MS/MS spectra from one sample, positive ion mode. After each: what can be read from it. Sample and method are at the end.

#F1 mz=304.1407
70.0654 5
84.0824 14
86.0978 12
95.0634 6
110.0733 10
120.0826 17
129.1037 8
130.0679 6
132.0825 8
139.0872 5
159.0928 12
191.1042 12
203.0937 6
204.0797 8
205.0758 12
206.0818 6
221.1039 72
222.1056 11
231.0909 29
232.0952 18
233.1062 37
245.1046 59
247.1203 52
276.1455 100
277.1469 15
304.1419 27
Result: Formula candidates: C13H22NO7+ (score 0.32, explains 82%). By mass alone: 159.0928 C10H11N2+, 129.1037 C6H13N2O+, 120.0826 C8H10N+, 86.0978 C5H12N+, 84.0824 C5H10N+, 70.0654 C4H8N+. Often a marker: 120.0826 (phenylalanine immonium); isomers are possible. Elutes at 2.8 min.

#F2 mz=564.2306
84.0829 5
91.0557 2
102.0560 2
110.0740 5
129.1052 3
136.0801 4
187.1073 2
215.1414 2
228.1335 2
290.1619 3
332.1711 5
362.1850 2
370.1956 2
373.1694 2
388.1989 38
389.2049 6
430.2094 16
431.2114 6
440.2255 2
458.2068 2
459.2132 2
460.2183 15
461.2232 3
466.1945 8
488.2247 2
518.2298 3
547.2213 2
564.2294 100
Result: Losses from the precursor: C6H8O6 to 388.1989. By mass alone: 102.0560 C4H8NO2+. Elutes at 2.8 min.

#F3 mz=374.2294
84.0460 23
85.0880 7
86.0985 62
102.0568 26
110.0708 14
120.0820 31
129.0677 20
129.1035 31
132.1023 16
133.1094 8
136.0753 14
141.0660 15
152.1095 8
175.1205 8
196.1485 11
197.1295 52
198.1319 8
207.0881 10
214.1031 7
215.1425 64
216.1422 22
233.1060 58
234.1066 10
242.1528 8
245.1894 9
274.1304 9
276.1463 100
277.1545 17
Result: Tentative composition C17H32N3O6+. Estimated probability 0.73. Elutes at 3.0 min.
Annotated peaks: 84.0460 C4H6NO+; 102.0568 C4H8NO2+; 120.0820 C8H10N+; 129.0677 C5H9N2O2+; 129.1035 C6H13N2O+; 132.1023 C6H14NO2+; 197.1295 C10H17N2O2+; 207.0881 C8H15O6+; 242.1528 C11H20N3O3+; 245.1894 C12H25N2O3+; 274.1304 C12H20NO6+; 276.1463 C12H22NO6+
Chance of each structure for C17H31N3O6 [M+H]+: Glu-Ile-Leu, CCC(C)C(NC(=O)C(N)CCC(=O)O)C(=O)NC(CC(C)C)C(=O)O, p=0.13; Leu-Glu-Ile, CCC(C)C(NC(=O)C(CCC(=O)O)NC(=O)C(N)CC(C)C)C(=O)O, p=0.05; Leu-Glu-Leu, CC(C)CC(N)C(=O)NC(CCC(=O)O)C(=O)NC(CC(C)C)C(=O)O, p=0.05; Ile-Glu-Ile, CCC(C)C(N)C(=O)NC(CCC(=O)O)C(=O)NC(C(=O)O)C(C)CC, p=0.05; other, p=0.72

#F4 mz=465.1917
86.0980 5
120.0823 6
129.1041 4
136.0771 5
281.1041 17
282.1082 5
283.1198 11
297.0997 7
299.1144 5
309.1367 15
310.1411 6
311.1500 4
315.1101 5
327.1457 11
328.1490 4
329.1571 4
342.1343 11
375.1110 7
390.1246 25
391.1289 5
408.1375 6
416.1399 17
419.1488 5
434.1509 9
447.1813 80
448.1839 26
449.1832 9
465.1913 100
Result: Losses from the precursor: CH5N to 434.1509. By mass alone: 136.0771 C8H10NO+, 129.1041 C6H13N2O+, 120.0823 C8H10N+, 86.0980 C5H12N+. Elutes at 3.3 min.

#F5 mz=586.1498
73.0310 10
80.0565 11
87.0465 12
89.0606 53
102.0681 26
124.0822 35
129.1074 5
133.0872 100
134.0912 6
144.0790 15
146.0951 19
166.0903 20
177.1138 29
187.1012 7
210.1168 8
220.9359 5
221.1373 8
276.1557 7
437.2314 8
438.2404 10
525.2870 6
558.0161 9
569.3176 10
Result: By mass alone: 133.0872 C6H13O3+, 89.0606 C4H9O2+. Often a marker: 133.0872 (polyethylene glycol unit), 89.0606 (polyethylene glycol unit); isomers are possible. Elutes at 4.9 min.

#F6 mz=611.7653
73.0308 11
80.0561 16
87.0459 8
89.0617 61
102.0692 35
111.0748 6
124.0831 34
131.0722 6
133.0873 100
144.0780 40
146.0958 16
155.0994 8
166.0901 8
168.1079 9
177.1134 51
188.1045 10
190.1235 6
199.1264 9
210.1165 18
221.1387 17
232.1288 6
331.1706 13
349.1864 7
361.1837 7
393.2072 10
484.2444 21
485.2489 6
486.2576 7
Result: By mass alone: 144.0780 C5H10N3O2+, 133.0873 C6H13O3+, 131.0722 C6H11O3+. Often a marker: 133.0873 (polyethylene glycol unit); isomers are possible. Elutes at 4.9 min.

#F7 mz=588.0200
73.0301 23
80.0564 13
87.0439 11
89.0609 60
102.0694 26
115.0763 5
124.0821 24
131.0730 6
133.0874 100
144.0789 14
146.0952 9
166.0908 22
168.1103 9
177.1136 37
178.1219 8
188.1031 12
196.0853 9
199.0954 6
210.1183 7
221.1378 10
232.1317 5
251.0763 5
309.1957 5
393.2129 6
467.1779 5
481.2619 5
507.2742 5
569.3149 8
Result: By mass alone: 133.0874 C6H13O3+, 89.0609 C4H9O2+. Often a marker: 133.0874 (polyethylene glycol unit), 89.0609 (polyethylene glycol unit); isomers are possible. Elutes at 5.0 min.

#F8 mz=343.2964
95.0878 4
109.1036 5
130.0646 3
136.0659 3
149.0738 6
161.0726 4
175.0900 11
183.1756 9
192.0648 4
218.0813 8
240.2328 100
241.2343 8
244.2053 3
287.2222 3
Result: Tentative composition C19H39N2O3+. The call may need more than this one scan. Elutes at 5.2 min.

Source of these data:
Sample origin: Homo sapiens
Mass spectrometer: maXis
Preparation in this study: Feces extracted in 50% MeOH with sulfamethazine, diluted 10x, C18 reversed-phase UHPLC on a Bruker maXis Impact QTOF.
Sample metadata: method: C18 RP-UHPLC, Bruker maXis Impact; material: feces; extract: 50% methanol; treatment: with buffer; clinical group: HIV infection with opioid and methamphetamine addiction
Data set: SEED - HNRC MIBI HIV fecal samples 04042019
Keywords: CMI, SEED, HIV, fecal, Human
Repository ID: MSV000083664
